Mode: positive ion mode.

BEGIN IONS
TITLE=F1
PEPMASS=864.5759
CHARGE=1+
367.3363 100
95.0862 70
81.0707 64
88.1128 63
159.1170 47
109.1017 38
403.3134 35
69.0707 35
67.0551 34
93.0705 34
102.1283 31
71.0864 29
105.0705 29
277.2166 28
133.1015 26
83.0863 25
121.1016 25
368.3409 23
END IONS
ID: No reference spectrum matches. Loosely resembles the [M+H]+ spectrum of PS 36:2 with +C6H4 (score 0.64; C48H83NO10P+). No confident formula. Small ions: 133.1015 C10H13+, 121.1016 C9H13+, 109.1017 C8H13+, 105.0705 C8H9+, 102.1283 C6H16N+, 95.0862 C7H11+, 93.0705 C7H9+, 88.1128 C5H14N+, 83.0863 C6H11+, 81.0707 C6H9+, 71.0864 C5H11+, 69.0707 C5H9+, 67.0551 C5H7+. Observed at 15.2 min.

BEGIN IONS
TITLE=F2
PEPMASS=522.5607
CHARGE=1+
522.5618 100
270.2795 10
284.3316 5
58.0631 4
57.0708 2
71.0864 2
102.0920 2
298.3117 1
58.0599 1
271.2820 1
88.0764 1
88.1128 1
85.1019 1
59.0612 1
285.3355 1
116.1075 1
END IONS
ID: C35H72NO+; most likely C35H71NO as [M+H]+. No structure assigned. Observed at 15.2 min.
Peaks:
522.5618: C35H72NO+ (precursor)
298.3117: C19H40NO+
284.3316: C19H42N+
270.2795: C17H36NO+
116.1075: C6H14NO+
102.0920: C5H12NO+
88.1128: C5H14N+
88.0764: C4H10NO+
85.1019: C6H13+
71.0864: C5H11+
57.0708: C4H9+
Possible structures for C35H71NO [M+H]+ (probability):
CCCCCCCCCCCCCCCCCCN(C)C(=O)CCCCCCCCCCCCCCC (in silico): 0.18
N-octadecylheptadecanamide, CCCCCCCCCCCCCCCCCCNC(=O)CCCCCCCCCCCCCCCC: 0.03
something else: 0.79

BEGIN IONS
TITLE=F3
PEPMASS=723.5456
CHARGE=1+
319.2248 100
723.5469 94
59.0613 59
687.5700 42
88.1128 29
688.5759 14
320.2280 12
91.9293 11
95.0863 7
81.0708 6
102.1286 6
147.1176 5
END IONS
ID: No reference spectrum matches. No confident formula. Losses from the precursor: HCl to 687.5700. Small ions: 102.1286 C6H16N+, 95.0863 C7H11+, 88.1128 C5H14N+, 81.0708 C6H9+, 59.0613 C2H7N2+. Observed at 15.3 min.

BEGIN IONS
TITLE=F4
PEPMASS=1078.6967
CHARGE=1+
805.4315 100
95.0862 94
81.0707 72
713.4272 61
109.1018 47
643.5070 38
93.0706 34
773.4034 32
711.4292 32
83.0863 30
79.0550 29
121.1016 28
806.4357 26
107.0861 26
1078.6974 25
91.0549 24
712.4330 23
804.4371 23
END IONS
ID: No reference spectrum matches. No confident formula. Small ions: 121.1016 C9H13+, 109.1018 C8H13+, 107.0861 C8H11+, 95.0862 C7H11+, 93.0706 C7H9+, 91.0549 C7H7+, 83.0863 C6H11+, 81.0707 C6H9+, 79.0550 C6H7+. Possible markers: 91.0549 (benzyl or tropylium). Observed at 15.2 min.

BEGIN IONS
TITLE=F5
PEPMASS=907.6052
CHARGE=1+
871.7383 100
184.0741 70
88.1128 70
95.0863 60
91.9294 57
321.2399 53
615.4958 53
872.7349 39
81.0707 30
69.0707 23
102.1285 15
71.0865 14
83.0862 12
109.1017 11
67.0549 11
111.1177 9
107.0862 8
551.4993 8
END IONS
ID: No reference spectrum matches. No confident formula. Small ions: 111.1177 C8H15+, 109.1017 C8H13+, 107.0862 C8H11+, 102.1285 C6H16N+, 95.0863 C7H11+, 88.1128 C5H14N+, 83.0862 C6H11+, 81.0707 C6H9+, 71.0865 C5H11+, 69.0707 C5H9+, 67.0549 C5H7+. Observed at 15.3 min.

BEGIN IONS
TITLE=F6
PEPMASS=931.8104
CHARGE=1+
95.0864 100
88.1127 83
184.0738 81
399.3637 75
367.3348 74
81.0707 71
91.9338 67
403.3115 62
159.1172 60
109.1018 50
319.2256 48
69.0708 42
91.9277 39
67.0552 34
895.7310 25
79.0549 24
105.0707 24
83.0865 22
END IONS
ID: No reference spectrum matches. No confident formula. Small ions: 159.1172 C12H15+, 109.1018 C8H13+, 105.0707 C8H9+, 95.0864 C7H11+, 88.1127 C5H14N+, 83.0865 C6H11+, 81.0707 C6H9+, 79.0549 C6H7+, 69.0708 C5H9+, 67.0552 C5H7+. Observed at 15.2 min.

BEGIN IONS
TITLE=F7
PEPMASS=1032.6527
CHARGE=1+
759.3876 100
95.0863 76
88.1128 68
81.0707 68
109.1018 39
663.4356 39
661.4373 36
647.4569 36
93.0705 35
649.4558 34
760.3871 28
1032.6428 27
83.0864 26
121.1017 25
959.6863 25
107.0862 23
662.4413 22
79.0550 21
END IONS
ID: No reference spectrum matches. No confident formula. Small ions: 121.1017 C9H13+, 109.1018 C8H13+, 107.0862 C8H11+, 95.0863 C7H11+, 93.0705 C7H9+, 88.1128 C5H14N+, 83.0864 C6H11+, 81.0707 C6H9+, 79.0550 C6H7+. Observed at 15.3 min.

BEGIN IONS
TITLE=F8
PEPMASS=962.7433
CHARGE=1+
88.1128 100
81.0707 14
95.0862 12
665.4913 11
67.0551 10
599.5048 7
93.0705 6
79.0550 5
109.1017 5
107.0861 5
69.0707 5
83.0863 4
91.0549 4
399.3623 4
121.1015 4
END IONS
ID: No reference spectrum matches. No confident formula. Small ions: 109.1017 C8H13+, 95.0862 C7H11+, 93.0705 C7H9+, 88.1128 C5H14N+, 81.0707 C6H9+, 79.0550 C6H7+, 67.0551 C5H7+. Observed at 15.3 min.

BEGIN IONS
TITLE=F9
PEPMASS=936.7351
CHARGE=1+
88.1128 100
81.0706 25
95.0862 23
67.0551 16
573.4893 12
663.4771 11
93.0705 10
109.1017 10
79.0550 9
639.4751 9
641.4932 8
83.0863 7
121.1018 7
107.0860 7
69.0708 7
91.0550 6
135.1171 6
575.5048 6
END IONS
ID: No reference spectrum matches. No confident formula. Small ions: 135.1171 C10H15+, 121.1018 C9H13+, 109.1017 C8H13+, 107.0860 C8H11+, 95.0862 C7H11+, 93.0705 C7H9+, 91.0550 C7H7+, 88.1128 C5H14N+, 83.0863 C6H11+, 81.0706 C6H9+, 79.0550 C6H7+, 69.0708 C5H9+, 67.0551 C5H7+. Observed at 15.3 min.

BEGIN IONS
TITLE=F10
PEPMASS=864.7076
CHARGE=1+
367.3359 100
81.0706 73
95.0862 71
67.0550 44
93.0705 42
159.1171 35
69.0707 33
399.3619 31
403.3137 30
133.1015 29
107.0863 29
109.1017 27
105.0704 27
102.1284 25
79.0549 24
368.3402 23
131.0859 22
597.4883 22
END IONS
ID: Ion formula probably C55H94NO6+. Observed at 15.1 min.
Peaks:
597.4883: C39H65O4+
399.3619: C28H47O+
367.3359: C27H43+
159.1171: C12H15+
133.1015: C10H13+
131.0859: C10H11+
109.1017: C8H13+
107.0863: C8H11+
105.0704: C8H9+
95.0862: C7H11+
93.0705: C7H9+
81.0706: C6H9+
79.0549: C6H7+
69.0707: C5H9+
67.0550: C5H7+

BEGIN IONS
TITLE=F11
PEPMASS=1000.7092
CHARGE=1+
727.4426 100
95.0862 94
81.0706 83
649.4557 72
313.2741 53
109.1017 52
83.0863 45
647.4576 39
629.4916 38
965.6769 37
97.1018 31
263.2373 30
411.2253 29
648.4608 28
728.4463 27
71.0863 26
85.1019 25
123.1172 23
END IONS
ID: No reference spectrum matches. No confident formula. Losses from the precursor: H2O + NH3 to 965.6769. Small ions: 123.1172 C9H15+, 109.1017 C8H13+, 97.1018 C7H13+, 95.0862 C7H11+, 85.1019 C6H13+, 83.0863 C6H11+, 81.0706 C6H9+, 71.0863 C5H11+. Observed at 15.1 min.

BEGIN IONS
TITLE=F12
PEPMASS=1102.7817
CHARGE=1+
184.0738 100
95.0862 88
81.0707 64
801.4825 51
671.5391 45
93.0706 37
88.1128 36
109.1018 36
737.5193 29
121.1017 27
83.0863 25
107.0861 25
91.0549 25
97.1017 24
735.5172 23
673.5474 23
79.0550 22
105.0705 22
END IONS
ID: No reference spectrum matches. No confident formula. Small ions: 121.1017 C9H13+, 109.1018 C8H13+, 107.0861 C8H11+, 105.0705 C8H9+, 97.1017 C7H13+, 95.0862 C7H11+, 93.0706 C7H9+, 91.0549 C7H7+, 88.1128 C5H14N+, 83.0863 C6H11+, 81.0707 C6H9+, 79.0550 C6H7+. Possible markers: 91.0549 (benzyl or tropylium). Observed at 15.2 min.

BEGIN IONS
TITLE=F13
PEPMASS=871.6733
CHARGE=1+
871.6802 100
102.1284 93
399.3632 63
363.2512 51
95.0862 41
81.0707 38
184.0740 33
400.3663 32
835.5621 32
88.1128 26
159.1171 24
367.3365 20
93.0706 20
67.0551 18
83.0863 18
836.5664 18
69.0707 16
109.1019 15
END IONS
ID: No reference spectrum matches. No confident formula. Small ions: 109.1019 C8H13+, 102.1284 C6H16N+, 95.0862 C7H11+, 93.0706 C7H9+, 88.1128 C5H14N+, 83.0863 C6H11+, 81.0707 C6H9+, 69.0707 C5H9+, 67.0551 C5H7+. Observed at 15.3 min.

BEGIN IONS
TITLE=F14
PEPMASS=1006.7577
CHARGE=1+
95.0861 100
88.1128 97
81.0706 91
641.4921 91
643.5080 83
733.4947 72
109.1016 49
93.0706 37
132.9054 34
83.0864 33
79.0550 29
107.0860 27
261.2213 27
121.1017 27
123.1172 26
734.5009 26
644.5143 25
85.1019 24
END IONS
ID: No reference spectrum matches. No confident formula. Small ions: 123.1172 C9H15+, 121.1017 C9H13+, 109.1016 C8H13+, 107.0860 C8H11+, 95.0861 C7H11+, 93.0706 C7H9+, 88.1128 C5H14N+, 85.1019 C6H13+, 83.0864 C6H11+, 81.0706 C6H9+, 79.0550 C6H7+. Observed at 15.3 min.

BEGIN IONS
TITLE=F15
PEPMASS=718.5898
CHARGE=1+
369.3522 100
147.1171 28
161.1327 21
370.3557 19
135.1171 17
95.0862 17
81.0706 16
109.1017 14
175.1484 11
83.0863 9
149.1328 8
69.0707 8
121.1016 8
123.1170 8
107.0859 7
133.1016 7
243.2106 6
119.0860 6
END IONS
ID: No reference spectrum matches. No confident formula. Small ions: 149.1328 C11H17+, 147.1171 C11H15+, 135.1171 C10H15+, 133.1016 C10H13+, 123.1170 C9H15+, 121.1016 C9H13+, 119.0860 C9H11+, 109.1017 C8H13+, 107.0859 C8H11+, 95.0862 C7H11+, 83.0863 C6H11+, 81.0706 C6H9+, 69.0707 C5H9+. Observed at 15.2 min.

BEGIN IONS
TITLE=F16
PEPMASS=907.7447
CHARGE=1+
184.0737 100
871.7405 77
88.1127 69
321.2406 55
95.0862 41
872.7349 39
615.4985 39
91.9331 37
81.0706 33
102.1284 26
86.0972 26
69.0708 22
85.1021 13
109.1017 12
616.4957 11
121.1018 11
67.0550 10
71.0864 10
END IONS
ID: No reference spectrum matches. No confident formula. Small ions: 121.1018 C9H13+, 109.1017 C8H13+, 102.1284 C6H16N+, 95.0862 C7H11+, 88.1127 C5H14N+, 86.0972 C5H12N+, 85.1021 C6H13+, 81.0706 C6H9+, 71.0864 C5H11+, 69.0708 C5H9+, 67.0550 C5H7+. Observed at 15.3 min.

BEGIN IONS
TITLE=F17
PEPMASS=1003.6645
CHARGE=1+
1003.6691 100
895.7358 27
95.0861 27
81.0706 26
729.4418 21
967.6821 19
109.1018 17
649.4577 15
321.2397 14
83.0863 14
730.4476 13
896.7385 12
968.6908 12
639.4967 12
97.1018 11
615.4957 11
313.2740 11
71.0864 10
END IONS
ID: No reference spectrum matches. No confident formula. Small ions: 109.1018 C8H13+, 97.1018 C7H13+, 95.0861 C7H11+, 83.0863 C6H11+, 81.0706 C6H9+, 71.0864 C5H11+. Observed at 15.1 min.

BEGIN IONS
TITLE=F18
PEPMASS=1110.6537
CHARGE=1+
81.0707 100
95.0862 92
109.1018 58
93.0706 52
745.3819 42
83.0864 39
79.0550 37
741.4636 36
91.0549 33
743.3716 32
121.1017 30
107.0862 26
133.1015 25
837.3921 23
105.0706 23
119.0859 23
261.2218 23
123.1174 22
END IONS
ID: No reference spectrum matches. No confident formula. Small ions: 133.1015 C10H13+, 123.1174 C9H15+, 121.1017 C9H13+, 119.0859 C9H11+, 109.1018 C8H13+, 107.0862 C8H11+, 105.0706 C8H9+, 95.0862 C7H11+, 93.0706 C7H9+, 91.0549 C7H7+, 83.0864 C6H11+, 81.0707 C6H9+, 79.0550 C6H7+. Possible markers: 91.0549 (benzyl or tropylium). Observed at 15.2 min.

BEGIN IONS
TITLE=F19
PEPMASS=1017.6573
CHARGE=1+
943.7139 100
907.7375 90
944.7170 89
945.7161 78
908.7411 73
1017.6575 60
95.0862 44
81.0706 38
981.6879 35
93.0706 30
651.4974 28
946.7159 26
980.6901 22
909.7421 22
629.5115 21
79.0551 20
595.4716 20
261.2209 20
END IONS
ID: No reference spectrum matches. No confident formula. Losses from the precursor: HCl to 981.6879. Small ions: 95.0862 C7H11+, 93.0706 C7H9+, 81.0706 C6H9+, 79.0551 C6H7+. Observed at 15.2 min.

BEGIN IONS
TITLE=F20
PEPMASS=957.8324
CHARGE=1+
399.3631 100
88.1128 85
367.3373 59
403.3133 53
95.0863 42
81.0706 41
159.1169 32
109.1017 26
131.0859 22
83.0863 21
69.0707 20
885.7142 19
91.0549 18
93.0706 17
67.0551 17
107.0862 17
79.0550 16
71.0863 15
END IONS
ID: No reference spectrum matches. No confident formula. Small ions: 131.0859 C10H11+, 109.1017 C8H13+, 107.0862 C8H11+, 95.0863 C7H11+, 93.0706 C7H9+, 91.0549 C7H7+, 88.1128 C5H14N+, 83.0863 C6H11+, 81.0706 C6H9+, 79.0550 C6H7+, 71.0863 C5H11+, 69.0707 C5H9+, 67.0551 C5H7+. Possible markers: 91.0549 (benzyl or tropylium). Observed at 15.3 min.

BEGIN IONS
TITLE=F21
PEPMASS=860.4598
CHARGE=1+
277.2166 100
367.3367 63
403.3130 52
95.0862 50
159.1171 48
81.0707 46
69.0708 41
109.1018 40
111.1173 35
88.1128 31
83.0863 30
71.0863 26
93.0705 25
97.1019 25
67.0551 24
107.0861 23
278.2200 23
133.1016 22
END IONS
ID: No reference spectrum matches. No confident formula. Small ions: 133.1016 C10H13+, 111.1173 C8H15+, 109.1018 C8H13+, 107.0861 C8H11+, 97.1019 C7H13+, 95.0862 C7H11+, 93.0705 C7H9+, 88.1128 C5H14N+, 83.0863 C6H11+, 81.0707 C6H9+, 71.0863 C5H11+, 69.0708 C5H9+, 67.0551 C5H7+. Observed at 15.2 min.

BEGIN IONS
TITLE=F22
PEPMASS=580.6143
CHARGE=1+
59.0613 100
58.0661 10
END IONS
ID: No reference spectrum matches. Candidate ion formulas, none certain: C37H78N3O+ (score 0.20, explains 89%). Small ions: 59.0613 C2H7N2+, 58.0661 C3H8N+. Observed at 15.2 min.

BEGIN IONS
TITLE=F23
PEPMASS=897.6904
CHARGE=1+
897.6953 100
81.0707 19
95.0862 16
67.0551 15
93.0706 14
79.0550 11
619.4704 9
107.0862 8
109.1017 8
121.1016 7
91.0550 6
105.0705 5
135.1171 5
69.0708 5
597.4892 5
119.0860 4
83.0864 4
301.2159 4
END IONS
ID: C57H94NaO6+; most likely C57H94O6 as [M+Na]+. No structure assigned. Likely class: Glycerolipids. Observed at 15.3 min.
Peaks:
897.6953: C57H94NaO6+ (precursor)
135.1171: C10H15+
121.1016: C9H13+
119.0860: C9H11+
109.1017: C8H13+
107.0862: C8H11+
105.0705: C8H9+
95.0862: C7H11+
93.0706: C7H9+
91.0550: C7H7+
83.0864: C6H11+
81.0707: C6H9+
79.0550: C6H7+
69.0708: C5H9+
67.0551: C5H7+

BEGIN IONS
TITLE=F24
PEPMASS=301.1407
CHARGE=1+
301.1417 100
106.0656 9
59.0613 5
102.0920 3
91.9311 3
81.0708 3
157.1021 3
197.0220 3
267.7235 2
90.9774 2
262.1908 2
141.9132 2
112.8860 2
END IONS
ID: Ion formula probably C16H22NaO4+. This scan alone may not settle the call. Observed at 15.2 min.

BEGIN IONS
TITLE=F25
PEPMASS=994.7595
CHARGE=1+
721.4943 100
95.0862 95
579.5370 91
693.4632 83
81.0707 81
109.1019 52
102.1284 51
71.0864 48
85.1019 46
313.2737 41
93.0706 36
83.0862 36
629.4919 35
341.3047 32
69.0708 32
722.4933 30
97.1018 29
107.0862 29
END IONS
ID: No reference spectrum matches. No confident formula. Small ions: 109.1019 C8H13+, 107.0862 C8H11+, 102.1284 C6H16N+, 97.1018 C7H13+, 95.0862 C7H11+, 93.0706 C7H9+, 85.1019 C6H13+, 83.0862 C6H11+, 81.0707 C6H9+, 71.0864 C5H11+, 69.0708 C5H9+. Observed at 15.2 min.

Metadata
Organism: Homo sapiens
Instrument: Q-Exactive
Preparation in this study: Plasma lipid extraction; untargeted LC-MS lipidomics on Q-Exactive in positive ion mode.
Material: plasma
Clinical group: early-stage lung cancer
Method: positive mode LC-MS, Q-Exactive
Project: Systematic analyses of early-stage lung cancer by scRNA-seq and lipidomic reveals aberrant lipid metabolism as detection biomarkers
